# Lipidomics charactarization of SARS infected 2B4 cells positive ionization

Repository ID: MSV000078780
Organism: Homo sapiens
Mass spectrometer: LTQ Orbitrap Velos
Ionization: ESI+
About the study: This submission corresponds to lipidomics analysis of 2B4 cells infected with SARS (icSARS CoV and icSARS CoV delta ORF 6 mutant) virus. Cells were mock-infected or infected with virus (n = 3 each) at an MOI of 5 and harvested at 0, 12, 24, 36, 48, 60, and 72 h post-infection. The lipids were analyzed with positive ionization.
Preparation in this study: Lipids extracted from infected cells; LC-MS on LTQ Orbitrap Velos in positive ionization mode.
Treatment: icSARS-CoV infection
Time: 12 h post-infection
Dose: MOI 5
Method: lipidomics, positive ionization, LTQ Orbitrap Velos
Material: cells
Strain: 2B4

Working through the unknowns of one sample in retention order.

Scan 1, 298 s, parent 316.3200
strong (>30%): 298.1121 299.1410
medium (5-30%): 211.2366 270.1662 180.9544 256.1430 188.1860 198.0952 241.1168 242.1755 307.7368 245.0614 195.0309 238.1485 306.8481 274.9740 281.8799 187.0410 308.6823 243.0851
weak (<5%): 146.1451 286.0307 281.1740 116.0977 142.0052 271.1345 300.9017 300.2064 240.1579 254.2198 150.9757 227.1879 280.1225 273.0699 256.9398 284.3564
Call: Best ion formula, uncertain: C19H42NO2+. A better scan would help confirm this. Much of the strong signal is not assigned to this ion.

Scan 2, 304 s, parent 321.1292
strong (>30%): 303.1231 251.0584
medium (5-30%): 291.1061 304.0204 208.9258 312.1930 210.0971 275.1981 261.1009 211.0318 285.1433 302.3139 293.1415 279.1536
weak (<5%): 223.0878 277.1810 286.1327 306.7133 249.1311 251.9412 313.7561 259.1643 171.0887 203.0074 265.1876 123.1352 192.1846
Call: Best ion formula, uncertain: C15H22NaO6+. A better scan would help confirm this. Much of the strong signal is not assigned to this ion.

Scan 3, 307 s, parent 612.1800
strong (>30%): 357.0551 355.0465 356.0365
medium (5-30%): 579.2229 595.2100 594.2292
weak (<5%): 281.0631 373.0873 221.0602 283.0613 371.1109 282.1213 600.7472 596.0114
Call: Reads as siloxane background ion. A better scan would help confirm this. Estimated probability 0.93.

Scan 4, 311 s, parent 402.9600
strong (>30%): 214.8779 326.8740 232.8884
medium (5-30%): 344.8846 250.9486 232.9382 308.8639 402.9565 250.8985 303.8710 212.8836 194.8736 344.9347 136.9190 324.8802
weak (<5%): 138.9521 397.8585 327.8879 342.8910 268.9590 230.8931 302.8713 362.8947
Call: Reads as inorganic or metal-containing ion. Estimated probability 0.80.

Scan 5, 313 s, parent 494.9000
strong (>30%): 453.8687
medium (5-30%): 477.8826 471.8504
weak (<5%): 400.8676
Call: Reads as inorganic or metal-containing ion. A better scan would help confirm this. Estimated probability 0.78.

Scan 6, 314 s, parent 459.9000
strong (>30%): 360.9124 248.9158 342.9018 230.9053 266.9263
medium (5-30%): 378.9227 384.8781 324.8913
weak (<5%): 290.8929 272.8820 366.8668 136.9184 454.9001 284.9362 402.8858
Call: Reads as inorganic or metal-containing ion. Estimated probability 0.80.

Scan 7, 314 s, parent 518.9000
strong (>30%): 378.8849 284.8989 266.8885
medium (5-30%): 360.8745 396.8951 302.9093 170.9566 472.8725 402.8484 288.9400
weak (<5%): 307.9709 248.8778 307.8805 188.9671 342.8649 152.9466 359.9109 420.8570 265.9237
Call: Reads as inorganic or metal-containing ion. Estimated probability 0.80.

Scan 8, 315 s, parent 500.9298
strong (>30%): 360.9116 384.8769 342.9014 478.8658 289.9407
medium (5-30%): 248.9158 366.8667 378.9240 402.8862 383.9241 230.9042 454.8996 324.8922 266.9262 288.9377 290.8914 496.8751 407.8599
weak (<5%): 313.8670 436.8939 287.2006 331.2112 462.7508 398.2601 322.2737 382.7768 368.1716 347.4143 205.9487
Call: Reads as inorganic or metal-containing ion. Estimated probability 0.80.

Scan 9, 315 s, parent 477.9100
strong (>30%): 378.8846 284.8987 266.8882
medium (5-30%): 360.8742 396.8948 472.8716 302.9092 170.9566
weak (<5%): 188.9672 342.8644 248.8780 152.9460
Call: Reads as inorganic or metal-containing ion. Estimated probability 0.80.

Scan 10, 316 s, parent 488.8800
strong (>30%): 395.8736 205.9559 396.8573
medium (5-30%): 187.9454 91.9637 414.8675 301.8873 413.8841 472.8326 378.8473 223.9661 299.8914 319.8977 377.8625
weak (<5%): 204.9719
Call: Reads as inorganic or metal-containing ion. Estimated probability 0.80.

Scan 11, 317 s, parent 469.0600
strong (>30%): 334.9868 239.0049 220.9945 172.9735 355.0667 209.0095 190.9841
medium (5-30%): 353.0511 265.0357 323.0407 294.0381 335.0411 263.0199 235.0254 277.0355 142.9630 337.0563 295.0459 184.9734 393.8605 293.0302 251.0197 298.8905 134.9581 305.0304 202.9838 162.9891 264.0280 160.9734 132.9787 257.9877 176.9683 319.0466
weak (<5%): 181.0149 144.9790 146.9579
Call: Reads as metal adduct ion. Estimated probability 0.51.

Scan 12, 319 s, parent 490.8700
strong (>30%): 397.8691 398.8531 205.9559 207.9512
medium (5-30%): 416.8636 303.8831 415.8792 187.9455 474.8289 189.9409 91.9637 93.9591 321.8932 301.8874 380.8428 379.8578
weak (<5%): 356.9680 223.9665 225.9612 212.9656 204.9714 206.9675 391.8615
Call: Reads as inorganic or metal-containing ion. Estimated probability 0.80.

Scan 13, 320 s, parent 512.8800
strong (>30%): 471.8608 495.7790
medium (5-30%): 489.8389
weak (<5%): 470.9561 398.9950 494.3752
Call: Reads as inorganic or metal-containing ion. A better scan would help confirm this. Estimated probability 0.78.

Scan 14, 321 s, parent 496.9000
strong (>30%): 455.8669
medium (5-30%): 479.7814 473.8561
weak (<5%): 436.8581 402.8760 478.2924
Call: Reads as inorganic or metal-containing ion. A better scan would help confirm this. Estimated probability 0.78.

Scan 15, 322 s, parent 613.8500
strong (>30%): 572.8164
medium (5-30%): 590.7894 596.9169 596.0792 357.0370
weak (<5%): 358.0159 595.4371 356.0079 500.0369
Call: Reads as inorganic or metal-containing ion. A better scan would help confirm this. Estimated probability 0.78.

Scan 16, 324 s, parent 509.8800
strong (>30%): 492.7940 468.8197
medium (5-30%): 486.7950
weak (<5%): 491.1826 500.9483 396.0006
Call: Reads as inorganic or metal-containing ion. A better scan would help confirm this. Estimated probability 0.78.
